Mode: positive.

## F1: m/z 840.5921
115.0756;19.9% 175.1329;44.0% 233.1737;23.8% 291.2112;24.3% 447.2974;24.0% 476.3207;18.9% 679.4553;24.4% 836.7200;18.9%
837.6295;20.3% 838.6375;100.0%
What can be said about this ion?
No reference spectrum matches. No confident formula. Fragments with one fitting formula: 115.0756 C6H11O2+. Observed at 13.0 min.

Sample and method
Sample origin: Homo sapiens
Acquired on: maXis
Study design: Swab samples from pediatric cystic fibrosis patients were profiled by LC-MS/MS for metabolomics.
Clinical group: pediatric cystic fibrosis
Method: maXis LC-MS/MS
Title: Pediatric CF samples
Accession: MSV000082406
